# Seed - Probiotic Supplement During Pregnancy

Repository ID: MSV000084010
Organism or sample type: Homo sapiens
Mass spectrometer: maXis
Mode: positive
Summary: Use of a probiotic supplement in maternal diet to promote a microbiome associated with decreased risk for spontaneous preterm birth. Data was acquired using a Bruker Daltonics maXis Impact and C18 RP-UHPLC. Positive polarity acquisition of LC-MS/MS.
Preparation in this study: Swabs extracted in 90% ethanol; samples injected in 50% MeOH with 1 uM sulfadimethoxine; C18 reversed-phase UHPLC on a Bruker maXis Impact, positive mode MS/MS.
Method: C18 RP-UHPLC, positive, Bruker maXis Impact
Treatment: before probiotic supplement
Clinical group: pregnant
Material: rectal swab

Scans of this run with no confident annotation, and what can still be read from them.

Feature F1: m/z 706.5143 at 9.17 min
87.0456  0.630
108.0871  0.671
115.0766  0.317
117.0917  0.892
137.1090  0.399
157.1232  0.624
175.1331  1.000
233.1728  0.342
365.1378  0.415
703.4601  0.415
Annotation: Fragments with one fitting formula: 137.1090 C8H13N2+, 87.0456 C4H7O2+.

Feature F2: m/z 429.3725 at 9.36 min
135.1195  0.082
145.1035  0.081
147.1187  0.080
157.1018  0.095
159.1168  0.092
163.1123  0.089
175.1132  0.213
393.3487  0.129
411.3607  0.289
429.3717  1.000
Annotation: Tentatively CCC(CCC(C)C1CCC2C3C(=O)C=C4CC(O)CCC4(C)C3CCC12C)C(C)C or a related isomer (C29H48O2, [M+H]+). Likely class: Steroids and steroid derivatives.
Chance of each structure for C29H48O2 [M+H]+: CCC(CCC(C)C1CCC2C3C(=O)C=C4CC(O)CCC4(C)C3CCC12C)C(C)C: 24%; 6alpha-hydroxystigmast-4-en-3-one, CCC(CCC(C)C1CCC2C3CC(O)C4=CC(=O)CCC4(C)C3CCC12C)C(C)C: 10%; CCC(CCC(C)C1CCC2C3C(C=O)=C4CC(O)CCC4(C)C3CCC12C)C(C)C: 5%; none of these: 61%
Peak formulas, by exact mass: 147.1187 C11H15+; 157.1018 C12H13+; 159.1168 C12H15+; 163.1123 C11H15O+; 175.1132 C12H15O+; 393.3487 C29H45+ loss of 2 H2O; 411.3607 C29H47O+ loss of H2O; 429.3717 precursor

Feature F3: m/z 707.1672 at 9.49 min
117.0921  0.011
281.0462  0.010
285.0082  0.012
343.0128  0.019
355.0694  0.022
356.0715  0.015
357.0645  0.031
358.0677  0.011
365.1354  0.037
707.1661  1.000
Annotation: Reads as siloxane background ion. A better scan would help confirm this.

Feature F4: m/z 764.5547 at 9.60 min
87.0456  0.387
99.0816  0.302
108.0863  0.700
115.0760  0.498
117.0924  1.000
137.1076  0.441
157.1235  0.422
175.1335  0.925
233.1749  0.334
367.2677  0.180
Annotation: Ion formula probably C44H79NO7P+. A better scan would help confirm this.
Peak formulas, by exact mass: 87.0456 C4H7O2+; 99.0816 C6H11O+; 115.0760 C6H11O2+; 117.0924 C6H13O2+; 157.1235 C9H17O2+; 175.1335 C9H19O3+; 233.1749 C12H25O4+

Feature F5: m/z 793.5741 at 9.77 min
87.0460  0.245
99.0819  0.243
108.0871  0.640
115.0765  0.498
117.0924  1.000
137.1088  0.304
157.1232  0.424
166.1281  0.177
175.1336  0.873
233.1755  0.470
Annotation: Fragments with one fitting formula: 137.1088 C8H13N2+, 87.0460 C4H7O2+.

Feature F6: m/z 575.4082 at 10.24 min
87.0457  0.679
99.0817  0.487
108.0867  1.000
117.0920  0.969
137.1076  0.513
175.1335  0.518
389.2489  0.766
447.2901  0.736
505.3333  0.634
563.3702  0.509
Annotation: Fragments with one fitting formula: 87.0457 C4H7O2+.

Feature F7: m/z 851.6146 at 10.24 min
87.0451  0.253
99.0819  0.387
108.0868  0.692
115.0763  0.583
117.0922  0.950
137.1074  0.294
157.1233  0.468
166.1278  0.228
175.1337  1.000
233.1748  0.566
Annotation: Fragments with one fitting formula: 87.0451 C4H7O2+.

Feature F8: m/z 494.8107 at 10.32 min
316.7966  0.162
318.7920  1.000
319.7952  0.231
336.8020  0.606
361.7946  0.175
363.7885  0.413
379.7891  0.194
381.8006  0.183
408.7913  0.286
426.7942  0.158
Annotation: Reads as inorganic or metal-containing ion.

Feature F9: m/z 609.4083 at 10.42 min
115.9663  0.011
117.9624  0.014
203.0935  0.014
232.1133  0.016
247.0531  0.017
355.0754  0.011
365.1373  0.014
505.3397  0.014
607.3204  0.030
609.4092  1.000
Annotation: Reads as siloxane background ion. A better scan would help confirm this.

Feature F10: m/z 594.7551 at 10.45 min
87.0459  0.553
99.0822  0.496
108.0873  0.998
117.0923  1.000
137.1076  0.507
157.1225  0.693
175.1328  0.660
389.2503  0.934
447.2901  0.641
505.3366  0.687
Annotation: Fragments with one fitting formula: 99.0822 C6H11O+, 87.0459 C4H7O2+.

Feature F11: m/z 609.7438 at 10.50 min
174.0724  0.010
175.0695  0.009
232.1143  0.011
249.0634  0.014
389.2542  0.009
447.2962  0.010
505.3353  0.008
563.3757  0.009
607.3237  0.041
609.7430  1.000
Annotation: Reads as siloxane background ion. A better scan would help confirm this.

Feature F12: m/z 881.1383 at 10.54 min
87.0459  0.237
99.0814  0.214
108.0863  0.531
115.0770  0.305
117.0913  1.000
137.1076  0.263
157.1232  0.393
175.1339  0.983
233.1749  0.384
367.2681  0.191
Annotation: Fragments with one fitting formula: 87.0459 C4H7O2+.

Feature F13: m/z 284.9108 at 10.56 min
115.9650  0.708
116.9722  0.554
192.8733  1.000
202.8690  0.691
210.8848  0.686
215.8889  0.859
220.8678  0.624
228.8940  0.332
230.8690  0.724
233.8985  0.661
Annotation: Reads as inorganic or metal-containing ion.

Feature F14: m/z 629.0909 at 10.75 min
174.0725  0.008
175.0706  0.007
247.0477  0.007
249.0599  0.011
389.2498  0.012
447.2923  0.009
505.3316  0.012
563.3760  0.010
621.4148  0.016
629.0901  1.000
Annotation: Reads as siloxane background ion. A better scan would help confirm this.

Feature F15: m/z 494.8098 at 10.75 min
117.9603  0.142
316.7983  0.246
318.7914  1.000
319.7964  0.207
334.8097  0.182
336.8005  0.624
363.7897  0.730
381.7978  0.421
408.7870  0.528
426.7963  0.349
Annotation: Reads as inorganic or metal-containing ion.

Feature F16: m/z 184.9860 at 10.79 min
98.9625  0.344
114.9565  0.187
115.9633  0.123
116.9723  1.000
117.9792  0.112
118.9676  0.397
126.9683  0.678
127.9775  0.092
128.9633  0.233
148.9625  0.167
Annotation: Reads as inorganic or metal-containing ion.

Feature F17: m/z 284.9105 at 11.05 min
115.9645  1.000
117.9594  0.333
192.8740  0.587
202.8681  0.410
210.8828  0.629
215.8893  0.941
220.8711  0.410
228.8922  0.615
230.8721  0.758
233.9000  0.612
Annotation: Reads as inorganic or metal-containing ion.

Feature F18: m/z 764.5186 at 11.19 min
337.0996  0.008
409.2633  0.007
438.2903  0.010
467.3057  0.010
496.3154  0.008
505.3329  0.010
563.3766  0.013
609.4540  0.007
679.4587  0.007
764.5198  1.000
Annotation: Ion formula probably C43H75NO8P+.
Peak formulas, by exact mass: 496.3154 C27H47NO5P+; 505.3329 C26H50O7P+; 563.3766 C29H56O8P+; 764.5198 precursor

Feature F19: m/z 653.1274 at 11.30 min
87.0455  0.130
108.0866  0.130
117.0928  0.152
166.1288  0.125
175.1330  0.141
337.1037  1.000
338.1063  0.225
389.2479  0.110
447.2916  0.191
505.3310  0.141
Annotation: Fragments with one fitting formula: 117.0928 C6H13O2+, 87.0455 C4H7O2+.

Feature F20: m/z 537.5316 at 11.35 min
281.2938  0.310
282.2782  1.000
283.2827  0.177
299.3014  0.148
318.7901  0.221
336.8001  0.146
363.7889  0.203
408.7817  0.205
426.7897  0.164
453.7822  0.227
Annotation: Tentatively N-[2-(hexadecanoylamino)ethyl]hexadecanamide, CCCCCCCCCCCCCCCC(=O)NCCNC(=O)CCCCCCCCCCCCCCC or a related isomer (C34H68N2O2, [M+H]+). Much of the strong signal is not assigned to this ion.

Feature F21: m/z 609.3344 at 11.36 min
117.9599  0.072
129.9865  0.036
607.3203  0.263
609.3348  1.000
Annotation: Ion formula probably C34H50NaO8+. A better scan would help confirm this.

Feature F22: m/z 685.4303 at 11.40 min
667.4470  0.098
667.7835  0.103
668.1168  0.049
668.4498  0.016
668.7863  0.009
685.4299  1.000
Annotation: Ion formula probably C42H63NaO4P+. This ion alone may not settle the call.

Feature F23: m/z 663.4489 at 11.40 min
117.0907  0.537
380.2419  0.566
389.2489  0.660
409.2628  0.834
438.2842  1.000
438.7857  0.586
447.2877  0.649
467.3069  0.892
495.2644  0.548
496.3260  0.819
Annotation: Ion formula probably C42H64O4P+. A better scan would help confirm this.

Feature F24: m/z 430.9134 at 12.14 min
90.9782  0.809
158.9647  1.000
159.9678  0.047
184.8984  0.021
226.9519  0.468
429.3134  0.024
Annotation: Reads as inorganic or metal-containing ion.

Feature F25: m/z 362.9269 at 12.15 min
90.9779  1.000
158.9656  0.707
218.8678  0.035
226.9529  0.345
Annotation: Reads as inorganic or metal-containing ion.

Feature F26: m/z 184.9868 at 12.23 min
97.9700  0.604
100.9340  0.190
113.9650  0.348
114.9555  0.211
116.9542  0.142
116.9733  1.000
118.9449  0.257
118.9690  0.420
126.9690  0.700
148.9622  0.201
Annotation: Reads as inorganic or metal-containing ion.

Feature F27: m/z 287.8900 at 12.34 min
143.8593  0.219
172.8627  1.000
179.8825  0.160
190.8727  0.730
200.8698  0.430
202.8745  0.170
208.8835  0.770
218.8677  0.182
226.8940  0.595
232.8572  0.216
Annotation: Reads as inorganic or metal-containing ion.

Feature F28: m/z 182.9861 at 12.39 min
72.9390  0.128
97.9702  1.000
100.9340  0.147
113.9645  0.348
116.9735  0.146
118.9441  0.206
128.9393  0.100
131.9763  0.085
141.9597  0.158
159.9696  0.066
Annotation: Reads as inorganic or metal-containing ion.
